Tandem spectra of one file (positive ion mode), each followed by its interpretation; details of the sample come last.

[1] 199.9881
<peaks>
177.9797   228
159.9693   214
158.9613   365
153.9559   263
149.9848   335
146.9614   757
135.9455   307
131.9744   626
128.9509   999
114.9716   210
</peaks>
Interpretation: Likely inorganic or metal-containing ion. Estimated probability 0.80. Retention time: 484 s.

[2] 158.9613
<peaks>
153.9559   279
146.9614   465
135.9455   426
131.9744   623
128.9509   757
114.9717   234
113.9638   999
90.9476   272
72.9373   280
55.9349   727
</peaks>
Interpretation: Likely inorganic or metal-containing ion. Estimated probability 0.80. Retention time: 484 s.

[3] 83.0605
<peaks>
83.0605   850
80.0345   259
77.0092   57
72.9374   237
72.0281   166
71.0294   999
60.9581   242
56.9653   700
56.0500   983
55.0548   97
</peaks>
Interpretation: Best ion formula, uncertain: C4H7N2+. This ion alone may not settle the call. Much of the strong signal is not assigned to this ion. Retention time: 485 s.

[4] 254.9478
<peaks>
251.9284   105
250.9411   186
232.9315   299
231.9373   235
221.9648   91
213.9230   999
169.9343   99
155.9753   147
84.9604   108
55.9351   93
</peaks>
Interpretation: Likely inorganic or metal-containing ion. Estimated probability 0.80. Retention time: 488 s.

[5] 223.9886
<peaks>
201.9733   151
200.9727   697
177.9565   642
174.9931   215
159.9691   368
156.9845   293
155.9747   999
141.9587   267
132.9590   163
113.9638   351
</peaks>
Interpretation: Likely inorganic or metal-containing ion. Estimated probability 0.80. Retention time: 488 s.

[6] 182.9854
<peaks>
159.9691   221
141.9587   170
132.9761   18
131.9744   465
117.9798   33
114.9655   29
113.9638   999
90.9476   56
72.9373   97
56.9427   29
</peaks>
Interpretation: Likely inorganic or metal-containing ion. Estimated probability 0.80. Retention time: 488 s.

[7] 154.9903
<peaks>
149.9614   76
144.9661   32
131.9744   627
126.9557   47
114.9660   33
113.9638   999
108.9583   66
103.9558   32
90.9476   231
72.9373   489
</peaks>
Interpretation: Likely inorganic or metal-containing ion. Estimated probability 0.80. Retention time: 488 s.

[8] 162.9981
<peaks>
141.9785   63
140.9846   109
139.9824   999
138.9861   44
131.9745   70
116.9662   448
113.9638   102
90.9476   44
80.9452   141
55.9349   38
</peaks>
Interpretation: Likely inorganic or metal-containing ion. Estimated probability 0.80. Retention time: 489 s.

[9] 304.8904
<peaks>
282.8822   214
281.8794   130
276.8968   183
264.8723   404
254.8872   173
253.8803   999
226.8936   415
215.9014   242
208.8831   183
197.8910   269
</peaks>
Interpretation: Likely inorganic or metal-containing ion. Estimated probability 0.80. Retention time: 491 s.

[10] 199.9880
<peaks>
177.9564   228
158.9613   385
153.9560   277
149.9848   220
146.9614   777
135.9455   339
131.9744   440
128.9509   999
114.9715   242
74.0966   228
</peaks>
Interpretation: Likely inorganic or metal-containing ion. Estimated probability 0.80. Retention time: 494 s.

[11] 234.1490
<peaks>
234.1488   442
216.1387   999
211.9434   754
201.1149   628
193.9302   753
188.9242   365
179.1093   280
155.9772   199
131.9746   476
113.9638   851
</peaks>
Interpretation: The ion is C14H20NO2+. Much of the strong signal is not assigned to this ion. Retention time: 494 s.

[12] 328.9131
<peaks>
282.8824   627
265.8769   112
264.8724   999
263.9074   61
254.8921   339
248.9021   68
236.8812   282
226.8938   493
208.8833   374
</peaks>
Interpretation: Likely inorganic or metal-containing ion. Estimated probability 0.80. Retention time: 495 s.

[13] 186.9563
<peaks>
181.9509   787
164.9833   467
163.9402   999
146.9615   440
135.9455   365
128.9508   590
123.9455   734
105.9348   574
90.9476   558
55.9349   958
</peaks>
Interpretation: Likely inorganic or metal-containing ion. Estimated probability 0.80. Retention time: 495 s.

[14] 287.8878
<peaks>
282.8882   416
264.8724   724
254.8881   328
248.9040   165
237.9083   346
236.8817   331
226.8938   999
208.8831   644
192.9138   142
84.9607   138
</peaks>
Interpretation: Likely inorganic or metal-containing ion. Estimated probability 0.80. Retention time: 495 s.

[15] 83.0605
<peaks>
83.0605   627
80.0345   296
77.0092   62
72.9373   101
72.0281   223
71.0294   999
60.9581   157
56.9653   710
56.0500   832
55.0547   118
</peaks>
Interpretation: Best ion formula, uncertain: C4H7N2+. This ion alone may not settle the call. Much of the strong signal is not assigned to this ion. Retention time: 496 s.

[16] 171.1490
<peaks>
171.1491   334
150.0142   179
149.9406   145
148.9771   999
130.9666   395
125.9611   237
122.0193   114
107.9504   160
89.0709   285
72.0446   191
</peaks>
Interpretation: Best ion formula, uncertain: C9H19N2O+. A better scan would help confirm this. Much of the strong signal is not assigned to this ion. Retention time: 496 s.

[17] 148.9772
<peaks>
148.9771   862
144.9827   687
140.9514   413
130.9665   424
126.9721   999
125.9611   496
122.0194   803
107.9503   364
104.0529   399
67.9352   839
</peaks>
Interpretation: Likely inorganic or metal-containing ion. Estimated probability 0.80. Retention time: 497 s.

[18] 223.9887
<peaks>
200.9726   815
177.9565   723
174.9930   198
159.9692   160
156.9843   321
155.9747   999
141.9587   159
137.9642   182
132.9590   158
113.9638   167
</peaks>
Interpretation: Likely inorganic or metal-containing ion. Estimated probability 0.80. Retention time: 498 s.

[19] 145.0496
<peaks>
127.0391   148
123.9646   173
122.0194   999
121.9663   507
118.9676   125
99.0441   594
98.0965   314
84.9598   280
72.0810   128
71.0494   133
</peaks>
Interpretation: The ion is C6H9O4+. Much of the strong signal is not assigned to this ion. Retention time: 498 s.

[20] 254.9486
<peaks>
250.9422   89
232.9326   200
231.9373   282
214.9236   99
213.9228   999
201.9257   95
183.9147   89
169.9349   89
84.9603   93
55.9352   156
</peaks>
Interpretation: Likely inorganic or metal-containing ion. Estimated probability 0.80. Retention time: 498 s.

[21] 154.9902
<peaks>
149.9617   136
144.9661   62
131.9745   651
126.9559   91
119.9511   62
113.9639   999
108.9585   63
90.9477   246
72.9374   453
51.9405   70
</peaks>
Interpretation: Likely inorganic or metal-containing ion. Estimated probability 0.80. Retention time: 499 s.

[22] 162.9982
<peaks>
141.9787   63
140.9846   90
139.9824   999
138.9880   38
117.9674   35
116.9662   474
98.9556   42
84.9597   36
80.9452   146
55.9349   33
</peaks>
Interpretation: Likely inorganic or metal-containing ion. Estimated probability 0.80. Retention time: 499 s.

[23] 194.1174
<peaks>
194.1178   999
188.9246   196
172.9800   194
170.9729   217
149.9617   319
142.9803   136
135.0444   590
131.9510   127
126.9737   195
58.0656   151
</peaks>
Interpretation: Likely formula C11H15NO2 ([M+H]+, ion C11H16NO2+). Retention time: 499 s.

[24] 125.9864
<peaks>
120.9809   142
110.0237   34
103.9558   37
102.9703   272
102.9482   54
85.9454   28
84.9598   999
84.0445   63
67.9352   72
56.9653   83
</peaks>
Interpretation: Probably not a sample metabolite as such: calcium adduct ion, CaC3H4NO2+. Estimated probability 0.65. Retention time: 499 s.

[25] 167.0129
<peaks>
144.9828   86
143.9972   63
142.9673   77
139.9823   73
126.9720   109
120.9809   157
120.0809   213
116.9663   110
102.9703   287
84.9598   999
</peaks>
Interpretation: Likely inorganic or metal-containing ion. Estimated probability 0.80. Retention time: 501 s.

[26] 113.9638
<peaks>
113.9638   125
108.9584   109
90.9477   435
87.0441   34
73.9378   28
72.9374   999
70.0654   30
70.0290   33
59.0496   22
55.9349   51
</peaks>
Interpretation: Probably not a sample metabolite as such: iron adduct ion, FeC2H4NO+. Estimated probability 0.97. Retention time: 501 s.

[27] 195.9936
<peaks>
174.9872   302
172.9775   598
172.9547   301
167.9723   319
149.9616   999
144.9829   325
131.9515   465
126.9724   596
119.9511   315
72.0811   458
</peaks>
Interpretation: Likely inorganic or metal-containing ion. Estimated probability 0.80. Retention time: 501 s.

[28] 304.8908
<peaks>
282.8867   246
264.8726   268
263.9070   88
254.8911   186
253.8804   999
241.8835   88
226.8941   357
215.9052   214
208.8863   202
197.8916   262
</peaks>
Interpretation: Likely inorganic or metal-containing ion. Estimated probability 0.80. Retention time: 502 s.

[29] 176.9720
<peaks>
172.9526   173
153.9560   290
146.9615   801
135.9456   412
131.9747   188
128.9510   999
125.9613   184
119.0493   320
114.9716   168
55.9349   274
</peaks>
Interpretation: Likely inorganic or metal-containing ion. Estimated probability 0.80. Retention time: 502 s.

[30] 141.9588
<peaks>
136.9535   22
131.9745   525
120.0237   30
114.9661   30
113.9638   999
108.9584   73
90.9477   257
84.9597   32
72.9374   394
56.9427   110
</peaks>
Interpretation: Likely inorganic or metal-containing ion. Estimated probability 0.80. Retention time: 503 s.

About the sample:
Organism: Mus musculus
MS platform: Q-Exactive
Preparation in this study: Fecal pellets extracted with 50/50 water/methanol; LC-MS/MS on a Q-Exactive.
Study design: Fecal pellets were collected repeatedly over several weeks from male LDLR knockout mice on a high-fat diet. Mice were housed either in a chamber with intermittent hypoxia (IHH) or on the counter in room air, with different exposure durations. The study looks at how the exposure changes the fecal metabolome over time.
Cage: 5
Setting: In chamber
Material: feces
Latitude and longitude as deposited: 32.84 N, 117.26 W
Medium: high-fat diet
Time: collection 3
Extract: 50/50 water/methanol
Dose: 6 weeks
Genotype: LDLR knockout
Treatment: intermittent hypoxia (IHH)
Study: Mouse Fecal Metabolites
Tags: Mouse, Fecal, Feces
